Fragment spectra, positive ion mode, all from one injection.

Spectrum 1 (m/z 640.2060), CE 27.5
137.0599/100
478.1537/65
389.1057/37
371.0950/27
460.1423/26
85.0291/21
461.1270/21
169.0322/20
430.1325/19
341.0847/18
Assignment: Losses from the precursor: C6H10O5 to 478.1537, C6H12O6 to 460.1423. By mass alone: 85.0291 C4H5O2+. Formula: undetermined. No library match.

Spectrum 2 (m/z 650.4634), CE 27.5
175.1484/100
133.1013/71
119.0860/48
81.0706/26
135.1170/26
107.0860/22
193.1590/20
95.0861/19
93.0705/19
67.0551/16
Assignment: Ion C37H64NO8+, likely [M+NH4]+ of C37H60O8; structure open.
Assigned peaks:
- 67.0551: C5H7+
- 81.0706: C6H9+
- 93.0705: C7H9+
- 95.0861: C7H11+
- 107.0860: C8H11+
- 119.0860: C9H11+
- 133.1013: C10H13+
- 135.1170: C10H15+
- 175.1484: C13H19+
- 193.1590: C13H21O+

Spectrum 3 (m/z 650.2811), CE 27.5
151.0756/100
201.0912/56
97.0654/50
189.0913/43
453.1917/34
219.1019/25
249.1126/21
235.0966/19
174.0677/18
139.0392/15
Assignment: Tentative formulas, best first: C32H44NO13+, score 0.65. If right, neutral C32H40O13, [M+NH4]+. If C32H44NO13+: fragment formulas: 453.1917 C26H29O7+, 249.1126 C14H17O4+, 235.0966 C13H15O4+, 219.1019 C13H15O3+, 201.0912 C13H13O2+, 189.0913 C12H13O2+, 151.0756 C9H11O2+, 139.0392 C7H7O3+, 97.0654 C6H9O+. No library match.

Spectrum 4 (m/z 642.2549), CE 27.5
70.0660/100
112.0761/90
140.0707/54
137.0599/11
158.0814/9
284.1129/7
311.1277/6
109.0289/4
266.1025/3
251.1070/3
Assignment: Tentative composition C33H40NO12+.
Assigned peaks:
- 70.0660: C4H8N+
- 112.0761: C6H10NO+
- 137.0599: C8H9O2+
- 140.0707: C7H10NO2+
- 158.0814: C7H12NO3+
- 284.1129: C13H18NO6+
- 311.1277: C19H19O4+

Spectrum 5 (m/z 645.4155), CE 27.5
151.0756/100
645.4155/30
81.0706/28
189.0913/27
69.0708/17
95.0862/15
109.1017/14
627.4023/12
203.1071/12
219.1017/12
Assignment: Tentative formulas, best first: C41H57O6+, score 0.89. If C41H57O6+: fragment formulas: 219.1017 C13H15O3+, 203.1071 C13H15O2+, 189.0913 C12H13O2+, 151.0756 C9H11O2+, 109.1017 C8H13+, 95.0862 C7H11+, 81.0706 C6H9+, 69.0708 C5H9+. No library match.

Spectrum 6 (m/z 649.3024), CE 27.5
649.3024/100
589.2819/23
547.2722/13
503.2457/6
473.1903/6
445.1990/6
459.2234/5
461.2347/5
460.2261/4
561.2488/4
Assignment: Losses from the precursor: C2H4O2 to 589.2819, C6H10O4 to 503.2457. Formula: undetermined. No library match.

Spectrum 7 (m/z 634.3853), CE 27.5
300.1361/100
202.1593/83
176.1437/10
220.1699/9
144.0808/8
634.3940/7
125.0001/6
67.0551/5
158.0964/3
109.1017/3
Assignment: By mass alone: 144.0808 C10H10N+. Tentative formulas, best first: C35H57NO7P+, score 0.09. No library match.

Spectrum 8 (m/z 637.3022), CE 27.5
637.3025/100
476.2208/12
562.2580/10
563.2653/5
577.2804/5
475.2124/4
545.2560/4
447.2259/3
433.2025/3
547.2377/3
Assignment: Ion C37H41N4O6+, likely [M+H]+ of C37H40N4O6; structure open.
Assigned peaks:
- 447.2259: C22H31N4O6+ (loss of C15H10)
- 545.2560: C34H33N4O3+ (loss of C3H8O3)
- 547.2377: C35H33NO5+•
- 562.2580: C34H34N4O4+•
- 563.2653: C34H35N4O4+ (loss of C3H6O2)
- 577.2804: C35H37N4O4+ (loss of C2H4O2)
- 637.3025: C37H41N4O6+ (precursor)

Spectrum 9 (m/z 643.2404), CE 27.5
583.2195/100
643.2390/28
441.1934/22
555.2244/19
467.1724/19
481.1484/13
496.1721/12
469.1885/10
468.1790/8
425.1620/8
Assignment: Ion C34H35N4O9+, likely [M+H]+ of C34H34N4O9; structure open.
Assigned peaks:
- 481.1484: C24H23N3O8+•
- 496.1721: C25H26N3O8+ (loss of C9H9NO)
- 555.2244: C31H31N4O6+ (loss of C3H4O3)
- 583.2195: C32H31N4O7+ (loss of C2H4O2)
- 643.2390: C34H35N4O9+ (precursor)

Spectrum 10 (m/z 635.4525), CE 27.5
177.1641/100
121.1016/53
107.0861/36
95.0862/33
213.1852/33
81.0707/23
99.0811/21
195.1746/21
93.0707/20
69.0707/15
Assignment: Tentative formulas, best first: C37H63O8+, score 0.78. If right, neutral C37H62O8, [M+H]+. If C37H63O8+: assigned ions: 213.1852 C13H25O2+, 195.1746 C13H23O+, 177.1641 C13H21+, 121.1016 C9H13+, 107.0861 C8H11+, 99.0811 C6H11O+, 95.0862 C7H11+, 93.0707 C7H9+, 81.0707 C6H9+, 69.0707 C5H9+. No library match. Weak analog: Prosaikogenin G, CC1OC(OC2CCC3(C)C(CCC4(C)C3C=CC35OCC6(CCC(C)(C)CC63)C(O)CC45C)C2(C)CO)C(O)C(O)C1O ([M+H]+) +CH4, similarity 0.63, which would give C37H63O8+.

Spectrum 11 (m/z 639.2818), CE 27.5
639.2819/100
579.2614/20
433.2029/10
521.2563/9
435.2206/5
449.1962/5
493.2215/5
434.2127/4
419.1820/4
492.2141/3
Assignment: Tentative composition C36H39N4O7+.
Assigned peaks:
- 434.2127: C30H28NO2+
- 435.2206: C30H29NO2+•
- 449.1962: C27H29O6+ (loss of C9H10N4O)
- 492.2141: C27H30N3O6+ (loss of C9H9NO)
- 493.2215: C27H31N3O6+•
- 579.2614: C34H35N4O5+ (loss of C2H4O2)
- 639.2819: C36H39N4O7+ (precursor)
Structure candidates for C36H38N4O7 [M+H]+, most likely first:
- CCC1=C(C)C2=NC1=CC1=NC3=C(C4=NC(=CC5=NC(=C2)C(C)=C5C)C(C)C4CCC(=O)OC)C(OC)(C(=O)OC)OC(=O)C3=C1C (in silico) 0.06
- C=CC1=C(C)C2=CC3=NC(=C(C)C3=CO)C=C3NC(=C(CC(=O)OC)C4=NC(=CC1=N2)C(C)=C4C(=O)OC)C(CCC(=O)OC)C3C 0.04
- none of these 0.90

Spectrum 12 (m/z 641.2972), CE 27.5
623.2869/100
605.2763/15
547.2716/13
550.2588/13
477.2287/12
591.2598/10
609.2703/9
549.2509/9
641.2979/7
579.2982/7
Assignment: Ion C36H41N4O7+, likely [M+H]+ of C36H40N4O7; structure open. Class: Tetrapyrroles and derivatives.
Assigned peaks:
- 549.2509: C33H33N4O4+ (loss of C3H8O3)
- 579.2982: C35H39N4O4+ (loss of CH2O3)
- 591.2598: C35H35N4O5+ (loss of CH6O2)
- 605.2763: C36H37N4O5+ (loss of 2 H2O)
- 609.2703: C35H37N4O6+ (loss of CH4O)
- 623.2869: C36H39N4O6+ (loss of H2O)
- 641.2979: C36H41N4O7+ (precursor)

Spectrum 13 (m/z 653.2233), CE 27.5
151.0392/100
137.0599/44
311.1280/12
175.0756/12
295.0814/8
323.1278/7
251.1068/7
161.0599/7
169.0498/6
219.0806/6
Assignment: Tentative composition C34H37O13+.
Assigned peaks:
- 137.0599: C8H9O2+
- 151.0392: C8H7O3+
- 161.0599: C10H9O2+
- 169.0498: C8H9O4+
- 175.0756: C11H11O2+
- 219.0806: C16H11O+
- 251.1068: C17H15O2+
- 295.0814: C14H15O7+
- 311.1280: C19H19O4+
- 323.1278: C20H19O4+

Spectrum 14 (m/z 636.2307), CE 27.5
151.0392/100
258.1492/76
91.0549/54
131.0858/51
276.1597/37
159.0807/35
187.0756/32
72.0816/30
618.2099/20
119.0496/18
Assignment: By mass alone: 131.0858 C10H11+, 91.0549 C7H7+. Commonly read as 91.0549 (benzyl or tropylium), though other structures fit. Tentative formulas, best first: C30H38NO14+, score 0.28. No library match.

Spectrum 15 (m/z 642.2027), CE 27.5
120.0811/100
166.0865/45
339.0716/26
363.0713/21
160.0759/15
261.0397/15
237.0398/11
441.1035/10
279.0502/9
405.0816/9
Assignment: Tentative composition C28H36NO16+.
Assigned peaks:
- 120.0811: C8H10N+
- 160.0759: C10H10NO+
- 166.0865: C9H12NO2+
- 237.0398: C11H9O6+
- 261.0397: C13H9O6+
- 279.0502: C13H11O7+
- 339.0716: C15H15O9+
- 363.0713: C17H15O9+
- 405.0816: C19H17O10+
- 441.1035: C19H21O12+

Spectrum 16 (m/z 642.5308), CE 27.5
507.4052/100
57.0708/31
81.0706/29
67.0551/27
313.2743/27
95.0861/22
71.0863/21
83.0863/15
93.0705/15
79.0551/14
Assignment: By mass alone: 95.0861 C7H11+, 93.0705 C7H9+, 83.0863 C6H11+, 81.0706 C6H9+. Formula: undetermined. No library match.

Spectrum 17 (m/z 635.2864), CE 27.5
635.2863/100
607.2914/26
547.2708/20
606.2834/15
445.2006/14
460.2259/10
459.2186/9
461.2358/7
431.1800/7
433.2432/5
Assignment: Ion C37H39N4O6+, likely [M+H]+ of C37H38N4O6; structure open.
Assigned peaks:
- 431.1800: C34H23+
- 461.2358: C30H29N4O+ (loss of C7H10O5)
- 547.2708: C34H35N4O3+ (loss of C3H4O3)
- 606.2834: C36H38N4O5+•
- 607.2914: C36H39N4O5+ (loss of CO)
- 635.2863: C37H39N4O6+ (precursor)

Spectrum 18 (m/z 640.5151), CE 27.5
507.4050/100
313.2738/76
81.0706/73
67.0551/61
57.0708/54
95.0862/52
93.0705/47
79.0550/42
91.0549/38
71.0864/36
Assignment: Ion C37H70NO7+, likely [M+NH4]+ of C37H66O7; structure open.
Assigned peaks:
- 57.0708: C4H9+
- 67.0551: C5H7+
- 71.0864: C5H11+
- 79.0550: C6H7+
- 81.0706: C6H9+
- 91.0549: C7H7+
- 93.0705: C7H9+
- 95.0862: C7H11+
- 313.2738: C19H37O3+
- 507.4050: C31H55O5+ (loss of C6H15NO2)

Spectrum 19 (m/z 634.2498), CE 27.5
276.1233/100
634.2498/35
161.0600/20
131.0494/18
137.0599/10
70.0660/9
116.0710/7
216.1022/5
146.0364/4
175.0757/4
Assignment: Tentative formulas, best first: C31H40NO13+, score 0.71. If C31H40NO13+: fragment formulas: 276.1233 C15H18NO4+, 216.1022 C13H14NO2+, 161.0600 C10H9O2+, 137.0599 C8H9O2+, 131.0494 C9H7O+. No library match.

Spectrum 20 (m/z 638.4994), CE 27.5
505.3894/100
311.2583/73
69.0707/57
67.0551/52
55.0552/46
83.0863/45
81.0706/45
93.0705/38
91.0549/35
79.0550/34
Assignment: Tentative composition C37H68NO7+.
Assigned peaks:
- 55.0552: C4H7+
- 67.0551: C5H7+
- 69.0707: C5H9+
- 79.0550: C6H7+
- 81.0706: C6H9+
- 83.0863: C6H11+
- 91.0549: C7H7+
- 93.0705: C7H9+
- 311.2583: C19H35O3+
- 505.3894: C31H53O5+ (loss of C6H15NO2)

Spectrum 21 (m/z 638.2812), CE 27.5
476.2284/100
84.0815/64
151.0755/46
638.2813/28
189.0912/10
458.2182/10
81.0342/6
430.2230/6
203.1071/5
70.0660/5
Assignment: Tentative composition C31H44NO13+.
Assigned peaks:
- 70.0660: C4H8N+
- 81.0342: C5H5O+
- 84.0815: C5H10N+
- 151.0755: C9H11O2+
- 189.0912: C12H13O2+
- 203.1071: C13H15O2+
- 430.2230: C24H32NO6+
- 458.2182: C25H32NO7+ (loss of C6H12O6)
- 476.2284: C25H34NO8+ (loss of C6H10O5)
- 638.2813: C31H44NO13+ (precursor)

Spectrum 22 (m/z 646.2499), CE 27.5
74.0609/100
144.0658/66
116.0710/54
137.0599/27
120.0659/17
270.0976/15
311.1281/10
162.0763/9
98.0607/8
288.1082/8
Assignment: By mass alone: 144.0658 C6H10NO3+, 120.0659 C4H10NO3+, 116.0710 C5H10NO2+, 98.0607 C5H8NO+. Formula: undetermined. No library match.

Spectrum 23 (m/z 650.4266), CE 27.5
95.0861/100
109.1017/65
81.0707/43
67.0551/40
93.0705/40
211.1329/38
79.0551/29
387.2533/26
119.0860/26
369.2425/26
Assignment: By mass alone: 119.0860 C9H11+, 109.1017 C8H13+, 95.0861 C7H11+, 93.0705 C7H9+. Formula: undetermined. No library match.

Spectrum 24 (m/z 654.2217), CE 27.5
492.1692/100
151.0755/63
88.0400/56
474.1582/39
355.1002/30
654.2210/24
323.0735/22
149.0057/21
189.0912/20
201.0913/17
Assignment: Losses from the precursor: C6H10O5 to 492.1692, C6H12O6 to 474.1582. By mass alone: 88.0400 C3H6NO2+. Formula: undetermined. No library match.

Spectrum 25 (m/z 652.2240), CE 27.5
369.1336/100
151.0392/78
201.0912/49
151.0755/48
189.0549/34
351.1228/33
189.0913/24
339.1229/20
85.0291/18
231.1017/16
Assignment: Tentative composition C30H38NO15+.
Assigned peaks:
- 85.0291: C4H5O2+
- 151.0392: C8H7O3+
- 151.0755: C9H11O2+
- 189.0549: C11H9O3+
- 189.0913: C12H13O2+
- 201.0912: C13H13O2+
- 231.1017: C14H15O3+
- 339.1229: C20H19O5+
- 351.1228: C21H19O5+
- 369.1336: C21H21O6+

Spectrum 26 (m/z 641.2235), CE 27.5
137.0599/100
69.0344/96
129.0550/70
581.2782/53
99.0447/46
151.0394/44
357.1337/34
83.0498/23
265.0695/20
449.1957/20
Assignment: Tentative composition C33H37O13+.
Assigned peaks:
- 69.0344: C4H5O+
- 83.0498: C5H7O+
- 99.0447: C5H7O2+
- 129.0550: C6H9O3+
- 137.0599: C8H9O2+
- 151.0394: C8H7O3+
- 357.1337: C20H21O6+
- 449.1957: C27H29O6+ (loss of C6H8O7)

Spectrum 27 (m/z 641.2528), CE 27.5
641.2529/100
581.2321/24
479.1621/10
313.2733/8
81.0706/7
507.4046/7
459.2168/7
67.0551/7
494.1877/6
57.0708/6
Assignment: Losses from the precursor: C2H4O2 to 581.2321. By mass alone: 81.0706 C6H9+. Formula: undetermined. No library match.

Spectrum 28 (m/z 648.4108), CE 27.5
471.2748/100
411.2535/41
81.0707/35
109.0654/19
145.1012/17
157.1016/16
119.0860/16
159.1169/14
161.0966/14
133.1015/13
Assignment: Tentative composition C36H58NO9+.
Assigned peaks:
- 81.0707: C6H9+
- 109.0654: C7H9O+
- 119.0860: C9H11+
- 133.1015: C10H13+
- 145.1012: C11H13+
- 157.1016: C12H13+
- 159.1169: C12H15+
- 161.0966: C11H13O+
- 411.2535: C26H35O4+
- 471.2748: C28H39O6+ (loss of C8H19NO3)

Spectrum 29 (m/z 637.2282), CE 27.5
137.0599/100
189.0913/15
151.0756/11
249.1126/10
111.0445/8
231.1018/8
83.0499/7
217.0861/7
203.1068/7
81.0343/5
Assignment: Tentative composition C34H37O12+.
Assigned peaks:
- 81.0343: C5H5O+
- 83.0499: C5H7O+
- 111.0445: C6H7O2+
- 137.0599: C8H9O2+
- 151.0756: C9H11O2+
- 189.0913: C12H13O2+
- 203.1068: C13H15O2+
- 217.0861: C13H13O3+
- 231.1018: C14H15O3+
- 249.1126: C14H17O4+

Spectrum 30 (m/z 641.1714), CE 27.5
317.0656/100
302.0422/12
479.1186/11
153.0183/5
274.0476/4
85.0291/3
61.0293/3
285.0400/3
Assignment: Ion C28H33O17+, likely [M+H]+ of C28H32O17; structure open. Class: Flavonoids.
Assigned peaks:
- 153.0183: C7H5O4+
- 302.0422: C15H10O7+•
- 317.0656: C16H13O7+
- 479.1186: C22H23O12+ (loss of C6H10O5)
Structure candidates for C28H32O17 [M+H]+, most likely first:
- Isorhamnetin 3-gentiobioside, COc1cc(-c2oc3cc(O)cc(O)c3c(=O)c2OC2OC(COC3OC(CO)C(O)C(O)C3O)C(O)C(O)C2O)ccc1O 0.30
- Isorhamnetin 3-sophoroside, COc1cc(-c2oc3cc(O)cc(O)c3c(=O)c2OC2OC(CO)C(O)C(O)C2OC2OC(CO)C(O)C(O)C2O)ccc1O 0.09
- RH-Mpap, COc1cc(O)c2c(=O)c(OC3OC(CO)C(O)C(O)C3OC3OC(CO)C(O)C(O)C3O)c(-c3ccc(O)c(O)c3)oc2c1 0.03
- none of these 0.58

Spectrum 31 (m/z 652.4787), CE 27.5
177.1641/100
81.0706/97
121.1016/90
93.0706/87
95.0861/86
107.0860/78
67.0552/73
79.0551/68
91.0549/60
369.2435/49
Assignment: Ion C37H66NO8+, likely [M+NH4]+ of C37H62O8; structure open.
Assigned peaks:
- 67.0552: C5H7+
- 79.0551: C6H7+
- 81.0706: C6H9+
- 91.0549: C7H7+
- 93.0706: C7H9+
- 95.0861: C7H11+
- 107.0860: C8H11+
- 121.1016: C9H13+
- 177.1641: C13H21+

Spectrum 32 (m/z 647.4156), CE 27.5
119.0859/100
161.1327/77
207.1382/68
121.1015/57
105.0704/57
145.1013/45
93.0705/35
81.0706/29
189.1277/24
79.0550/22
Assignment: Tentative composition C37H59O9+.
Assigned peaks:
- 79.0550: C6H7+
- 81.0706: C6H9+
- 93.0705: C7H9+
- 105.0704: C8H9+
- 119.0859: C9H11+
- 121.1015: C9H13+
- 145.1013: C11H13+
- 161.1327: C12H17+
- 189.1277: C13H17O+
- 207.1382: C13H19O2+

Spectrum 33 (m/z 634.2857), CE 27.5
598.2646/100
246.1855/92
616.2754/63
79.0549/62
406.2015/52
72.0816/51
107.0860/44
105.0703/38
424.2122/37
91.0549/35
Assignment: Tentative composition C32H44NO12+.
Assigned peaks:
- 72.0816: C4H10N+
- 79.0549: C6H7+
- 91.0549: C7H7+
- 105.0703: C8H9+
- 107.0860: C8H11+
- 246.1855: C16H24NO+
- 406.2015: C25H28NO4+
- 424.2122: C25H30NO5+
- 598.2646: C32H40NO10+ (loss of 2 H2O)
- 616.2754: C32H42NO11+ (loss of H2O)

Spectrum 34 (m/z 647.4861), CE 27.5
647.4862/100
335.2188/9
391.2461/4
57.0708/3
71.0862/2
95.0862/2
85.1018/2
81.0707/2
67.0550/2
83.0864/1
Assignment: Ion formula C37H68NaO7+; adduct and structure open.
Assigned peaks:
- 57.0708: C4H9+
- 67.0550: C5H7+
- 71.0862: C5H11+
- 81.0707: C6H9+
- 83.0864: C6H11+
- 85.1018: C6H13+
- 95.0862: C7H11+
- 391.2461: C21H36NaO5+
- 647.4862: C37H68NaO7+ (precursor)

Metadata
Species named by the depositors: Zanthoxylum armatum
Mass spectrometer: Q Exactive
Dataset: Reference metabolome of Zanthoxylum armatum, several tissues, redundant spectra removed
